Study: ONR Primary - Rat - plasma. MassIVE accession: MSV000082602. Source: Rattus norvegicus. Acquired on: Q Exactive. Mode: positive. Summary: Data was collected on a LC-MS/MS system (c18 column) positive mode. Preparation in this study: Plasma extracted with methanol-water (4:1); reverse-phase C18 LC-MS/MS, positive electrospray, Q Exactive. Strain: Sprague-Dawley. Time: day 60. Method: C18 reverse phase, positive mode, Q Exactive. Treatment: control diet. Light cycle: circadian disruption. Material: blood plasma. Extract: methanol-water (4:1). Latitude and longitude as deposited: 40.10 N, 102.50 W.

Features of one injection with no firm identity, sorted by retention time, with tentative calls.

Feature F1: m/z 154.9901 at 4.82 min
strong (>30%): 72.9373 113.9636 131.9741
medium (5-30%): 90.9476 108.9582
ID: Reads as inorganic or metal-containing ion.

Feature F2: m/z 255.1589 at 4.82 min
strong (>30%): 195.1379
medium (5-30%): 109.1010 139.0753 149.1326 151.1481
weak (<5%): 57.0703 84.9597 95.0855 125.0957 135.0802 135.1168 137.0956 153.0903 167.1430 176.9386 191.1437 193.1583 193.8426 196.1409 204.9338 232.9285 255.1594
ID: Ion C14H23O4+, likely [M+H]+ of C14H22O4; structure open.

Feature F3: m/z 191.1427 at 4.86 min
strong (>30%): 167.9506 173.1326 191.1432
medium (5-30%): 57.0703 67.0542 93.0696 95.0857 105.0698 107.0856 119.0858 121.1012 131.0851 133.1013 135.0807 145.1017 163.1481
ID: Ion C13H19O+, likely [M+H]+ of C13H18O; structure open.
Structure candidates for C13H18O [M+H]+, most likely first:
2-tert-butyl-4,6-dimethylbenzaldehyde, Cc1cc(C)c(C=O)c(C(C)(C)C)c1, p=0.06
2-tert-butyl-4,5-dimethylbenzaldehyde, Cc1cc(C=O)c(C(C)(C)C)cc1C, p=0.05
something else, p=0.89

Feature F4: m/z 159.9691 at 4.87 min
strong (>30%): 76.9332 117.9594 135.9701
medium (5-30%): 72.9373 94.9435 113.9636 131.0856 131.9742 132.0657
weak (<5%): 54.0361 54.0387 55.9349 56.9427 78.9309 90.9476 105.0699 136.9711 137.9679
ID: Reads as inorganic or metal-containing ion.

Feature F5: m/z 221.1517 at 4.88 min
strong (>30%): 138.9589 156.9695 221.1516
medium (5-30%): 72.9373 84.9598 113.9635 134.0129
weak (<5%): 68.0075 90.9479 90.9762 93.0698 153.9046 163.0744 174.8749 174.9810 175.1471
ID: Ion formula C12H22NaO2+; adduct and structure open. Another ion of the same compound would help confirm this. Much of the strong signal is not assigned to this ion.

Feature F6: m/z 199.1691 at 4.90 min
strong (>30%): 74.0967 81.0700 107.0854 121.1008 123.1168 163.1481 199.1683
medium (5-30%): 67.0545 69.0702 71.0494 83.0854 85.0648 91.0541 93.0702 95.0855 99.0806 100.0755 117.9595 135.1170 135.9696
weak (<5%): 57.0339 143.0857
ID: Ion C12H23O2+, likely [M+H]+ of C12H22O2; structure open.

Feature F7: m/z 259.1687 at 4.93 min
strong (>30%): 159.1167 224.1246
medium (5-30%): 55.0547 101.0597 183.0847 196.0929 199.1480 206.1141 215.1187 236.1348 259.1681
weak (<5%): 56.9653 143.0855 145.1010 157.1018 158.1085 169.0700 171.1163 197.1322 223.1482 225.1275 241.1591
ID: Ion formula C17H23O2+; adduct and structure open. Much of the strong signal is not assigned to this ion.

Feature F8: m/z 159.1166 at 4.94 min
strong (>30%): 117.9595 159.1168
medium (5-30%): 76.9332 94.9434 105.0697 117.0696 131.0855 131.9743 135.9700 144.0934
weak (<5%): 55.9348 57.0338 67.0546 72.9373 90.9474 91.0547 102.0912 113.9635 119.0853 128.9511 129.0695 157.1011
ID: Ion formula C12H15+; adduct and structure open. This scan alone may not settle the call.

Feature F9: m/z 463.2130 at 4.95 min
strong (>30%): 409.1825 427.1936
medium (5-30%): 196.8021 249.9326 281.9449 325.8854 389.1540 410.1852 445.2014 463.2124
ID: Formula candidates: C16H35N2O13+ (62% of fragment height). Losses from the precursor: 3 H2O to 409.1825.

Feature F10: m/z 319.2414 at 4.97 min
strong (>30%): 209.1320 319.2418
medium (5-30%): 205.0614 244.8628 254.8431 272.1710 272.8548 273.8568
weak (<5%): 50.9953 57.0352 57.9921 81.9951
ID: Tentative composition C24H31+. This scan alone may not settle the call.

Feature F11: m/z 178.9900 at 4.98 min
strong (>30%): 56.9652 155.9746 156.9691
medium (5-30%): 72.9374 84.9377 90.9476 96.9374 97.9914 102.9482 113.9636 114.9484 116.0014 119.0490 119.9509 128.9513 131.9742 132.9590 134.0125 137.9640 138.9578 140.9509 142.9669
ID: Reads as inorganic or metal-containing ion.

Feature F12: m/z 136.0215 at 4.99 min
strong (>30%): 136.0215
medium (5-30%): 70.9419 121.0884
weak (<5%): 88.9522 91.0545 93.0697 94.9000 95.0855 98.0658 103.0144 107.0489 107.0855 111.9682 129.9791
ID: No annotation.

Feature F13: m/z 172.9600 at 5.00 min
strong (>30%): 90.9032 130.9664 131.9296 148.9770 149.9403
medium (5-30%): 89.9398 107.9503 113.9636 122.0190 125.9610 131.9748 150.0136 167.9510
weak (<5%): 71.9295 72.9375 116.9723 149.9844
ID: Reads as inorganic or metal-containing ion.

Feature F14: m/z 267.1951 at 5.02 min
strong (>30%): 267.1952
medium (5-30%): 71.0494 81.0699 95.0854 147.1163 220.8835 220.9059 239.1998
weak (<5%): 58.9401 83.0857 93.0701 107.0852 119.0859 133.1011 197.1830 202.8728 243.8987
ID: Tentative composition C16H27O3+. This scan alone may not settle the call.

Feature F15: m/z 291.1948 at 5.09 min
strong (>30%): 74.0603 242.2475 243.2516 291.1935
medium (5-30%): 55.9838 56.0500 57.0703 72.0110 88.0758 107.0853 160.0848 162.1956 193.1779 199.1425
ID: By mass alone: 107.0853 C8H11+, 88.0758 C4H10NO+, 74.0603 C3H8NO+, 57.0703 C4H9+, 56.0500 C3H6N+.
